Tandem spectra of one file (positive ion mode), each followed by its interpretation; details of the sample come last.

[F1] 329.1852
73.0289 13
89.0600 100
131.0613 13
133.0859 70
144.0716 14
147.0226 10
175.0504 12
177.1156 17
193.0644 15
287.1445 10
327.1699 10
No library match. No confident formula. By mass alone: 89.0600 C4H9O2+, 73.0289 C3H5O2+. Elutes at 247 s.

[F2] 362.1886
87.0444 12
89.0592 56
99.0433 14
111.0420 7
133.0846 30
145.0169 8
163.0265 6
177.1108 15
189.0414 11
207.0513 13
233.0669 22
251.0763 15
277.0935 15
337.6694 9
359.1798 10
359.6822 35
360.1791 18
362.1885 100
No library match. No confident formula. By mass alone: 89.0592 C4H9O2+, 87.0444 C4H7O2+. Elutes at 249 s.

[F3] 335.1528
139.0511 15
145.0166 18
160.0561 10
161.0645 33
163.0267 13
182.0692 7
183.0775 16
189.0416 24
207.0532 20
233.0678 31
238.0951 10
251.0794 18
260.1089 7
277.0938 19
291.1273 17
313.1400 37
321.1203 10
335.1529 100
Likely metal adduct ion. Elutes at 240 s.

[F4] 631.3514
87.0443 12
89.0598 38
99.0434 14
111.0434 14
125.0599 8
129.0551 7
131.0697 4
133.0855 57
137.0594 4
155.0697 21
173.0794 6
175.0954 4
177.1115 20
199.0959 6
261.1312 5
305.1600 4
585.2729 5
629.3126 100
C28H55O15+; most likely C28H54O15 as [M+H]+. No structure assigned. Elutes at 241 s.
Peak assignments: m/z 87.0443 C4H7O2+; m/z 89.0598 C4H9O2+; m/z 99.0434 C5H7O2+; m/z 111.0434 C6H7O2+; m/z 125.0599 C7H9O2+; m/z 129.0551 C6H9O3+; m/z 131.0697 C6H11O3+; m/z 133.0855 C6H13O3+; m/z 137.0594 C8H9O2+; m/z 155.0697 C8H11O3+; m/z 175.0954 C8H15O4+; m/z 199.0959 C10H15O4+; m/z 305.1600 C14H25O7+

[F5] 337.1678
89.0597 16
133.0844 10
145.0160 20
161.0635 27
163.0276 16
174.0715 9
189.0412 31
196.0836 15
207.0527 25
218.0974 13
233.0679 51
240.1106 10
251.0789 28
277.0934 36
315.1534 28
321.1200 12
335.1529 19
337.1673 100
Probably not a sample metabolite as such: calcium adduct ion, CaC17H29O4+. Elutes at 247 s.

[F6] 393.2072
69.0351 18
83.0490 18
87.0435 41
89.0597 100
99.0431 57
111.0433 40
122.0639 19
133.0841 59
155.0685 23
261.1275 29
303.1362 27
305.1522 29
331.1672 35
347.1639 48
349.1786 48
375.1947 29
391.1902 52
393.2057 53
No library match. No confident formula. Precursor loses H2O to 375.1947, C2H6O to 347.1639. By mass alone: 89.0597 C4H9O2+, 87.0435 C4H7O2+. Elutes at 253 s.

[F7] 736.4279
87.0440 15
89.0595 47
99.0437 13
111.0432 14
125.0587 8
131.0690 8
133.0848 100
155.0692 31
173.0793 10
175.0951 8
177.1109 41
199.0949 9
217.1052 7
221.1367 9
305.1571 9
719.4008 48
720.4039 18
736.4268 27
Ion formula probably C32H66NO17+. Elutes at 249 s.
Peak assignments: m/z 87.0440 C4H7O2+; m/z 89.0595 C4H9O2+; m/z 99.0437 C5H7O2+; m/z 111.0432 C6H7O2+; m/z 125.0587 C7H9O2+; m/z 133.0848 C6H13O3+; m/z 155.0692 C8H11O3+; m/z 736.4268 C32H66NO17+ precursor

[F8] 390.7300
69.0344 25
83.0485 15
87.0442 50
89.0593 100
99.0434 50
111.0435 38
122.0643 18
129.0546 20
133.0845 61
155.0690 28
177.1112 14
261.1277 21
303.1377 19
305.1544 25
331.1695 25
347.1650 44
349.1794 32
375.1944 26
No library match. No confident formula. By mass alone: 89.0593 C4H9O2+, 87.0442 C4H7O2+, 69.0344 C4H5O+. Elutes at 251 s.

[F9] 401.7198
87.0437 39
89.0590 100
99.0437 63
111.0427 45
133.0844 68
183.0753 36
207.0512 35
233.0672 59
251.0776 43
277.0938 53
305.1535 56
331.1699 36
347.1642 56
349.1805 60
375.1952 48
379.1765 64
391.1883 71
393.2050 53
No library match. No confident formula. By mass alone: 89.0590 C4H9O2+, 87.0437 C4H7O2+. Elutes at 253 s.

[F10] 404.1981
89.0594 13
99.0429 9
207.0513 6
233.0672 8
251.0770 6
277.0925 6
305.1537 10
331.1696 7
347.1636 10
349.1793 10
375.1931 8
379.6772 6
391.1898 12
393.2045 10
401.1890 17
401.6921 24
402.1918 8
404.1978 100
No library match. No confident formula. By mass alone: 89.0594 C4H9O2+. Elutes at 252 s.

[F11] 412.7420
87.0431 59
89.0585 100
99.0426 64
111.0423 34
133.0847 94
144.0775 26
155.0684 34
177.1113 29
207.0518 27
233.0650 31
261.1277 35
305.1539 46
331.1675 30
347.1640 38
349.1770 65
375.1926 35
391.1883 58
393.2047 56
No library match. No confident formula. By mass alone: 87.0431 C4H7O2+. Elutes at 256 s.

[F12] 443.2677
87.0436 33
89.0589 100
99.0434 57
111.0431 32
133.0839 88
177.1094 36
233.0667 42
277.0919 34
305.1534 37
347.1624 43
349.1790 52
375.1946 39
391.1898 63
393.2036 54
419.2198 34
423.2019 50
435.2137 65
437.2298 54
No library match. No confident formula. By mass alone: 89.0589 C4H9O2+, 87.0436 C4H7O2+. Elutes at 258 s.

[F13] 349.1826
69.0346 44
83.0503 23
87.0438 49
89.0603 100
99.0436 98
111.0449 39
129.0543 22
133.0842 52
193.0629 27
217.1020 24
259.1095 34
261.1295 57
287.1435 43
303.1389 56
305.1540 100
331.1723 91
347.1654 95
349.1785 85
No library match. No confident formula. Precursor loses H2O to 331.1723. By mass alone: 111.0449 C6H7O2+, 89.0603 C4H9O2+, 87.0438 C4H7O2+, 69.0346 C4H5O+. Elutes at 245 s.

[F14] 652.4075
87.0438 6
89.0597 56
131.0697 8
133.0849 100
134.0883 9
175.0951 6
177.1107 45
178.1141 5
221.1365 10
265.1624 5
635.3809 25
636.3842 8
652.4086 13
[M+NH4]+ of C28H58O15, probably HO-PEG14-OH, OCCOCCOCCOCCOCCOCCOCCOCCOCCOCCOCCOCCOCCOCCO. Elutes at 246 s.
Ranked candidates for C28H58O15 [M+NH4]+: 0.86 HO-PEG14-OH, OCCOCCOCCOCCOCCOCCOCCOCCOCCOCCOCCOCCOCCOCCO; 0.14 none of these
Peak assignments: m/z 87.0438 C4H7O2+; m/z 89.0597 C4H9O2+ (piece *CCOCCO); m/z 131.0697 C6H11O3+; m/z 133.0849 C6H13O3+ (piece *CCOCCOCCO); m/z 635.3809 C28H59O15+; m/z 652.4086 C28H62NO15+ precursor

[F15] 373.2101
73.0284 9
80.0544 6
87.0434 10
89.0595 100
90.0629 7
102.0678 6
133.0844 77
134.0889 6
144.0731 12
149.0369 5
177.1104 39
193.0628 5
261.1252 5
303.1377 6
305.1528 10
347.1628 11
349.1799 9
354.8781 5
Probably not a sample metabolite as such: magnesium adduct ion, MgC17H35NO4S+. Elutes at 253 s.

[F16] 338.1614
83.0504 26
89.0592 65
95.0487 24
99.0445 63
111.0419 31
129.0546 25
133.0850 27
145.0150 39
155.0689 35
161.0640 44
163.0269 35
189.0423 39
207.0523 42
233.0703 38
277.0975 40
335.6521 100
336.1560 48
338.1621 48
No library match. No confident formula. By mass alone: 99.0445 C5H7O2+, 89.0592 C4H9O2+. Elutes at 242 s.

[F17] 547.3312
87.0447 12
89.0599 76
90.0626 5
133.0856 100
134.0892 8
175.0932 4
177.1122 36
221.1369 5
Tentatively dodecaethylene glycol, OCCOCCOCCOCCOCCOCCOCCOCCOCCOCCOCCOCCO (C24H50O13, [M+H]+). Class: Organooxygen compounds. Elutes at 237 s.
Ranked candidates for C24H50O13 [M+H]+: 0.69 dodecaethylene glycol, OCCOCCOCCOCCOCCOCCOCCOCCOCCOCCOCCOCCO; 0.31 none of these
Peak assignments: m/z 87.0447 C4H7O2+; m/z 89.0599 C4H9O2+; m/z 133.0856 C6H13O3+; m/z 221.1369 C10H21O5+

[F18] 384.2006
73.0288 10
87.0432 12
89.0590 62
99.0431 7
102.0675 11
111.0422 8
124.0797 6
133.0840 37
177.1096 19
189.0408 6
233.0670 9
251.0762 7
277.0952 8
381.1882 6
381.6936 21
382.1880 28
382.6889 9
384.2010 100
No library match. No confident formula. By mass alone: 89.0590 C4H9O2+, 87.0432 C4H7O2+, 73.0288 C3H5O2+. Elutes at 255 s.

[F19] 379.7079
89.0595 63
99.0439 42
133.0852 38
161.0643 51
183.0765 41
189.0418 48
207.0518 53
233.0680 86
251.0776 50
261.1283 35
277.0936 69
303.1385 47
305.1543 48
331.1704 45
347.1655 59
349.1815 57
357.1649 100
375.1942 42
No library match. No confident formula. By mass alone: 89.0595 C4H9O2+. Elutes at 248 s.

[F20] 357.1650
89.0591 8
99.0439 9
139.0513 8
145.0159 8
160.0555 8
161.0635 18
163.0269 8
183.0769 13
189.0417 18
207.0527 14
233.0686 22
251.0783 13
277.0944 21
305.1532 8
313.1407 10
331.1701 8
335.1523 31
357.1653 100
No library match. No confident formula. By mass alone: 89.0591 C4H9O2+. Elutes at 245 s.

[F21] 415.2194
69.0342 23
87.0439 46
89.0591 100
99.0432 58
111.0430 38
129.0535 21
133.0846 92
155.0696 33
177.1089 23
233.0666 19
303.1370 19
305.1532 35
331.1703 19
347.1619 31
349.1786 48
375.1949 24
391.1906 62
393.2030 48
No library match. No confident formula. By mass alone: 89.0591 C4H9O2+, 87.0439 C4H7O2+, 69.0342 C4H5O+. Elutes at 256 s.

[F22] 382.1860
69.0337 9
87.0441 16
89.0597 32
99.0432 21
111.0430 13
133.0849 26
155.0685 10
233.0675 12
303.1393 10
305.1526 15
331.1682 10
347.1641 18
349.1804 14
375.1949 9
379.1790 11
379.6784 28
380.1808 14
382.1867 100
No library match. No confident formula. By mass alone: 89.0597 C4H9O2+, 87.0441 C4H7O2+. Elutes at 250 s.

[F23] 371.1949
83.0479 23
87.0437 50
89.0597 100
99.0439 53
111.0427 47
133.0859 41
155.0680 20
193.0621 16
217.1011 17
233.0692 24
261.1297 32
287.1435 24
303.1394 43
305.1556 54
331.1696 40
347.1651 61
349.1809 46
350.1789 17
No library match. No confident formula. By mass alone: 89.0597 C4H9O2+, 87.0437 C4H7O2+. Elutes at 250 s.

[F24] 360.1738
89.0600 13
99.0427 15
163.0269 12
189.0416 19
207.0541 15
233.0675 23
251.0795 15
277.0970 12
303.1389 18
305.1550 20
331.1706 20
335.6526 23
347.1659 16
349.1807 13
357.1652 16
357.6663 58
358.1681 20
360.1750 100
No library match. No confident formula. By mass alone: 89.0600 C4H9O2+. Elutes at 245 s.

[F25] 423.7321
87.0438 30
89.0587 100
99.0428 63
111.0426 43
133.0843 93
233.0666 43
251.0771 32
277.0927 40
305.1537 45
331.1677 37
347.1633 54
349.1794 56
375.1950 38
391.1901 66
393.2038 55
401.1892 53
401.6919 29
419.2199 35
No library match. No confident formula. By mass alone: 89.0587 C4H9O2+, 87.0438 C4H7O2+. Elutes at 256 s.

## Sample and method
Organism or sample type: Mus musculus
MS platform: maXis
Preparation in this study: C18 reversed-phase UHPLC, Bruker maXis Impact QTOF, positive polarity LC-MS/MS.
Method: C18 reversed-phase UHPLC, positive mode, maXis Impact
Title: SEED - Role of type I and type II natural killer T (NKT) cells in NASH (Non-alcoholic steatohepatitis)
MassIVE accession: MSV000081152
